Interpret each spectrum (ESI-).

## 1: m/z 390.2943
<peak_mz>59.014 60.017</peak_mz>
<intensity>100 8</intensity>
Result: Composition C21H41O6-; not identified further. What was isolated is the M+1 isotope of that ion. tR 1.1 min. CE 35.

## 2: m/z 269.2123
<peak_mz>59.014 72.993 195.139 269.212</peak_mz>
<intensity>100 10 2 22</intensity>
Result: Ion C16H29O3-, likely [M-H]- of C16H30O3; structure open. tR 1.1 min. CE 35.

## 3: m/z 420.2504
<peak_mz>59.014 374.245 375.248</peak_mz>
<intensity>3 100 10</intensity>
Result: Best ion formula, uncertain: C22H34N3O5-. Another ion of the same compound would help confirm this. tR 1.1 min. CE 35.

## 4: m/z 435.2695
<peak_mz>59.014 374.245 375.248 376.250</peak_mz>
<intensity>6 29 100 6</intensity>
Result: Best ion formula, uncertain: C23H36N3O5-. What was isolated is the M+1 isotope of that ion. tR 1.1 min. CE 35.

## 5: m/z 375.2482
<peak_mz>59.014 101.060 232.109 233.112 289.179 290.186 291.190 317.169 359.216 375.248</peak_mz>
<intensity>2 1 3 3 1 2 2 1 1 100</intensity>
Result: Tentatively CC(C)(C)C(=O)Nc1cc(NC(=O)C(C)(C)C)cc(NC(=O)C(C)(C)C)c1 (C21H33N3O3, [M-H]-). What was isolated is the M+1 isotope of that ion. tR 1.1 min. CE 35.

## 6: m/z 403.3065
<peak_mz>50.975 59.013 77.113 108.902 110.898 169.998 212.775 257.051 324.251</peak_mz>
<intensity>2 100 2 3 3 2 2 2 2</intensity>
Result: Best ion formula, uncertain: C22H43O6-. A better scan would help confirm this. tR 1.1 min. CE 35.

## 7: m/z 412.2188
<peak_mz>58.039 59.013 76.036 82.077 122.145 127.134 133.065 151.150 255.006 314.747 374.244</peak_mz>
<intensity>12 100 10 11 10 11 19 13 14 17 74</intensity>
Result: Best ion formula, uncertain: C21H33ClN3O3-. What was isolated is the M+2 isotope of that ion. tR 1.1 min. CE 35.

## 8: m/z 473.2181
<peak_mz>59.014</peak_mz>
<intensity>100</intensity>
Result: Best ion formula, uncertain: C26H33O8-. A better scan would help confirm this. tR 1.1 min. CE 35.

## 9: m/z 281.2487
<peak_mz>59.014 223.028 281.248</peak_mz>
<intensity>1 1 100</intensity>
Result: Best ion formula, uncertain: C18H33O2-. Possibly formed in the source. tR 1.1 min. CE 35.

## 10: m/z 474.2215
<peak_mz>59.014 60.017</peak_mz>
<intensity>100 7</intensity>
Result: Best ion formula, uncertain: C26H33O8-. What was isolated is the M+1 isotope of that ion. tR 1.1 min. CE 35.

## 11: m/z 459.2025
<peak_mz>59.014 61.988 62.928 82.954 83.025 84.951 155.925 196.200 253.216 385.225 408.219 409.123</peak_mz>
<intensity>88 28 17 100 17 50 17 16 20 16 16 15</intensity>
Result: Composition C25H31O8-; not identified further. A better scan would help confirm this. Some main peaks are unassigned, so the spectrum may be mixed. tR 1.1 min. CE 35.

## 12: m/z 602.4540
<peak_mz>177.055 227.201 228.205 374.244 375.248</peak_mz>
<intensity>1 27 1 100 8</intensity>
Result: Tentative formulas, best first: C35H60N3O5-, score 0.52. Top candidate: [M-H]- of C35H61N3O5. Under C35H60N3O5-: fragment formulas: 374.244 C21H32N3O3-, 227.201 C14H27O2-. tR 1.1 min. CE 35.

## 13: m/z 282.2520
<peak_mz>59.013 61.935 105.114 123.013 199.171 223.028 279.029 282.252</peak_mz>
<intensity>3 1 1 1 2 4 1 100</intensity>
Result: Best ion formula, uncertain: C18H33O2-. What was isolated is the M+1 isotope of that ion. tR 1.1 min. CE 35.

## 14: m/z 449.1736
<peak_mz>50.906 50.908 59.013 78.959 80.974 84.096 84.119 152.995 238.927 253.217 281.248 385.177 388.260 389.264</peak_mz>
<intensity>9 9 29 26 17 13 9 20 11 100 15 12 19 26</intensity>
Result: Tentative formulas, best first: C24H30ClO6-, score 0.41. tR 1.1 min. CE 35.

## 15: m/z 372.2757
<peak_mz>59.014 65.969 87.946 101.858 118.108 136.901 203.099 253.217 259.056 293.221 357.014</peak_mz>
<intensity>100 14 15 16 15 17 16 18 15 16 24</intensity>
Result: Fragments: 253.217 C16H29O2-, 59.014 C2H3O2-. Best ion formula, uncertain: C20H38NO5-. tR 1.1 min. CE 35.

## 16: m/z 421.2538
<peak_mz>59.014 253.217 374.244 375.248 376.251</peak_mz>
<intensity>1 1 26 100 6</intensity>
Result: Composition C22H34N3O5-; not identified further. What was isolated is the M+1 isotope of that ion. tR 1.1 min. CE 35.

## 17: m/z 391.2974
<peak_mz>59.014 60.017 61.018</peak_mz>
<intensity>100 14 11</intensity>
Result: Composition C21H41O6-; not identified further. What was isolated is the M+2 isotope of that ion. tR 1.1 min. CE 35.

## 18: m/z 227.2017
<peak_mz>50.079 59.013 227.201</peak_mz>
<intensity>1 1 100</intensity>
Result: Composition C14H27O2-; not identified further. Possibly formed in the source. tR 1.1 min. CE 35.

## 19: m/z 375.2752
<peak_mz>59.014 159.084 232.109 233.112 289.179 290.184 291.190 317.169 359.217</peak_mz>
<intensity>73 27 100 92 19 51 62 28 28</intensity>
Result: Best ion formula, uncertain: C20H39O6-. A better scan would help confirm this. tR 1.1 min. CE 35.

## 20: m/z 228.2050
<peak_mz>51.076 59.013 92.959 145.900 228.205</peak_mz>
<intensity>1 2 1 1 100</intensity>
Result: Composition C14H27O2-; not identified further. What was isolated is the M+1 isotope of that ion. tR 1.2 min. CE 35.

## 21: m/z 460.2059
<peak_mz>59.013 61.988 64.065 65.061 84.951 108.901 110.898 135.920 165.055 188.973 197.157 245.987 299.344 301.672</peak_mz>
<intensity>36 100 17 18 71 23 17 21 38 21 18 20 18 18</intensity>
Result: Best ion formula, uncertain: C25H31O8-. What was isolated is the M+1 isotope of that ion. tR 1.2 min. CE 35.

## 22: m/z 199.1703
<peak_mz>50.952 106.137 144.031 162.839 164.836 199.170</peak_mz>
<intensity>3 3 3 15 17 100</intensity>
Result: Best ion formula, uncertain: C12H23O2-. tR 1.2 min. CE 35.

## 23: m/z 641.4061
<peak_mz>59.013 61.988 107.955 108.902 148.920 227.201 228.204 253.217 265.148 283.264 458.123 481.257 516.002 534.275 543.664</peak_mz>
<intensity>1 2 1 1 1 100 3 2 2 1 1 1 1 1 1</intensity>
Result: Tentative formulas, best first: C38H57O8-, score 0.87. Top candidate: [M-H]- of C38H58O8. tR 1.2 min. CE 35.

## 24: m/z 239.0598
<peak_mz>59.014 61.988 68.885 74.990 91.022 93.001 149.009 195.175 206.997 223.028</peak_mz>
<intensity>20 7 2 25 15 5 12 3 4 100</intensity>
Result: Tentative formulas, best first: C8H15O6S-, score 0.88. Top candidate: [M-H]- of C8H16O6S. Under C8H15O6S-: assigned ions: 223.028 C7H11O6S-, 149.009 C4H5O6-, 93.001 C2H5O2S-, 91.022 C3H7OS-, 74.990 C2H3OS-, 59.014 C2H3O2-. tR 1.2 min. CE 35.

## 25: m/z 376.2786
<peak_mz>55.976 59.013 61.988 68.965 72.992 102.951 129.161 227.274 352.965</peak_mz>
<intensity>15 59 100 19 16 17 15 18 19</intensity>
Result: Best ion formula, uncertain: C20H39O6-. What was isolated is the M+1 isotope of that ion. tR 1.2 min. CE 35.

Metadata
Organism: Vibrio cholerae
Acquired on: Thermo Fusion Orbitrap
This injection: method: hilic neg; material: bacterial cells; strain: N16961 background
Title: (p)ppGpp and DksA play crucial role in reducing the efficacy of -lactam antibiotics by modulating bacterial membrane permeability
